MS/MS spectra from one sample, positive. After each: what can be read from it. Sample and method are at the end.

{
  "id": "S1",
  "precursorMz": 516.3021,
  "peaks": [[89.060, 0.69, "C4H9O2+"], [102.068, 0.13], [133.085, 0.87, "C6H13O3+"], [153.057, 0.14], [177.113, 1.00, "C8H17O4+"], [178.113, 0.17], [199.123, 0.23], [211.168, 0.31, "C13H23O2+"], [221.139, 0.23, "C10H21O5+"], [283.173, 0.23, "C12H27O7+"], [307.168, 0.20], [309.187, 0.18], [353.216, 0.14, "C16H33O8+"], [371.225, 0.21, "C16H35O9+"]]
}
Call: Tentative composition C22H46NO12+. The call may need more than this one scan. Observed at 208 s.

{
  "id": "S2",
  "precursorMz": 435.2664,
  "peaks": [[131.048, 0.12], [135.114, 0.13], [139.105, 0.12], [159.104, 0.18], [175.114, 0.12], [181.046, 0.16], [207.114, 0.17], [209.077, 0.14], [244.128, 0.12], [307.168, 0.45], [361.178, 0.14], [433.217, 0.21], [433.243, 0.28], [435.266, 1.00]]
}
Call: No formula scored well. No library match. Observed at 215 s.

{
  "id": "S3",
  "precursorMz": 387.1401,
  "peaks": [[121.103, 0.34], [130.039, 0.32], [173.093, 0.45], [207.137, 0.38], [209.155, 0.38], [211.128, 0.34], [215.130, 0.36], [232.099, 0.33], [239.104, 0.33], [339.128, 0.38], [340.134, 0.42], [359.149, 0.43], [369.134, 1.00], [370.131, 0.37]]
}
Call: Tentative composition C21H23O7+. A better scan would help confirm this. Much of the strong signal is not assigned to this ion. Observed at 223 s.

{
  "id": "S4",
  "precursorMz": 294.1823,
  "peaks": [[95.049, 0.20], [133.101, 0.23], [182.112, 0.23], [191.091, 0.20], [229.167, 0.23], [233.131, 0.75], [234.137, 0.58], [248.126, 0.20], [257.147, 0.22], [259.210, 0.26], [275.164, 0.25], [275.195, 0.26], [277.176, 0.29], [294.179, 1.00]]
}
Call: Fragments with one fitting formula: 133.101 C10H13+. No formula scored well. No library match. Observed at 260 s.

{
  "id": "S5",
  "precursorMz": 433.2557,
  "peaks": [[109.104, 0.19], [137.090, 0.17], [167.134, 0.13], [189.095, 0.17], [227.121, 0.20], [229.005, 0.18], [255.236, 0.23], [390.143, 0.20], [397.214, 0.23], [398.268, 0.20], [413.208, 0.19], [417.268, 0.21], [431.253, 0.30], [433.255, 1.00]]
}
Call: Tentative composition C23H38NaO6+. Another ion of the same compound would help confirm this. Much of the strong signal is not assigned to this ion. Observed at 266 s.

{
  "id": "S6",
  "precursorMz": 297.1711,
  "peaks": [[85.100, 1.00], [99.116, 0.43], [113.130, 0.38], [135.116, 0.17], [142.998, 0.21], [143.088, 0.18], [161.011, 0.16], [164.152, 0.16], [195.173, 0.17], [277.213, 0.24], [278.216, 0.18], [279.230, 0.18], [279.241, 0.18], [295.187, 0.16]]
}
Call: Fragments with one fitting formula: 142.998 C5H3O5+, 99.116 C7H15+, 85.100 C6H13+. No formula scored well. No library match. Observed at 305 s.

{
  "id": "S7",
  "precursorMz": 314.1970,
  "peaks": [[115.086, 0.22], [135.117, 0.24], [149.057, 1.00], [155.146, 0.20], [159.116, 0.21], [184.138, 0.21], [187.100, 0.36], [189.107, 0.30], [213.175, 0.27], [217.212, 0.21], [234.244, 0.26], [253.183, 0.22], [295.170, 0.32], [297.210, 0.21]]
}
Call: Fragments with one fitting formula: 135.117 C10H15+, 115.086 C5H11N2O+. No formula scored well. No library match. Observed at 308 s.

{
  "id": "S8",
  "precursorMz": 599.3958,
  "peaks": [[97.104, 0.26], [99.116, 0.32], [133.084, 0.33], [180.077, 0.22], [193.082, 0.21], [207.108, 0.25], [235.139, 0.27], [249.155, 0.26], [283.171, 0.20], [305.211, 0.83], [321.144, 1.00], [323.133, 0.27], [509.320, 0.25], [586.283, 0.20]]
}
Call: Fragments with one fitting formula: 99.116 C7H15+. No formula scored well. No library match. Observed at 325 s.

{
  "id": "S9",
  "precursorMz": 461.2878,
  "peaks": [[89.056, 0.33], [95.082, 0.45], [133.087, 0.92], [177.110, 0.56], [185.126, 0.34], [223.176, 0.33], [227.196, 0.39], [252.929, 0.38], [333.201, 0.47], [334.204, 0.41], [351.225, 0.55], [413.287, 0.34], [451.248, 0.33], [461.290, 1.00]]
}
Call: Tentative composition C25H42NaO6+. The call may need more than this one scan. Much of the strong signal is not assigned to this ion. Observed at 376 s.

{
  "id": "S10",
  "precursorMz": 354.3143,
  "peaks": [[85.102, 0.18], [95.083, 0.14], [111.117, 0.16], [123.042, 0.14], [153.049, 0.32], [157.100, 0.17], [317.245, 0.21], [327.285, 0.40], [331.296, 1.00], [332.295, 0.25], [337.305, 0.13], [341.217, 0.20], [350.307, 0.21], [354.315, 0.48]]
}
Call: Fragments with one fitting formula: 111.117 C8H15+, 85.102 C6H13+. No formula scored well. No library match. Observed at 499 s.

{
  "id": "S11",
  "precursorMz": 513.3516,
  "peaks": [[118.096, 0.06], [183.095, 0.05], [209.190, 0.05, "C14H25O+"], [229.212, 0.15], [244.215, 0.05], [247.224, 0.08], [256.266, 0.05], [257.247, 1.00, "C16H33O2+"], [258.249, 0.15], [353.200, 0.05], [432.283, 0.05], [469.391, 0.05], [511.295, 0.05], [511.350, 0.06]]
}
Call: Tentative composition C30H50NaO5+. Another ion of the same compound would help confirm this. Observed at 499 s.

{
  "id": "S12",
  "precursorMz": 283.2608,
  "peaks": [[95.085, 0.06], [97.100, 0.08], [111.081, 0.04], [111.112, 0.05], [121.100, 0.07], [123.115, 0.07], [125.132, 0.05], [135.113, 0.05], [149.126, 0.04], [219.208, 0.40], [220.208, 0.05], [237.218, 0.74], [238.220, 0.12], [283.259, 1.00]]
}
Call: Precursor loses C2H6O to 237.218. Fragments with one fitting formula: 125.132 C9H17+, 97.100 C7H13+, 95.085 C7H11+. No formula scored well. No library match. Observed at 505 s.

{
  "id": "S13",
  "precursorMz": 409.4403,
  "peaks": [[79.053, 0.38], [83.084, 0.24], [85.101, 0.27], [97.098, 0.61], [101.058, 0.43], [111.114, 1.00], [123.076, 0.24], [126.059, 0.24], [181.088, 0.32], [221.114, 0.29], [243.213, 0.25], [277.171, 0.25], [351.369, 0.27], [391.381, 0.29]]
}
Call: Tentative composition C28H57O+. Much of the strong signal is not assigned to this ion. Observed at 542 s.

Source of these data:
Species: Homo sapiens
Mass spectrometer: maXis
Preparation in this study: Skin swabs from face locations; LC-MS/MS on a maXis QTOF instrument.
Treatment: Colgate facial cleanser
Time: day 1, 0 hours after first use
Material: facial skin swab
Study: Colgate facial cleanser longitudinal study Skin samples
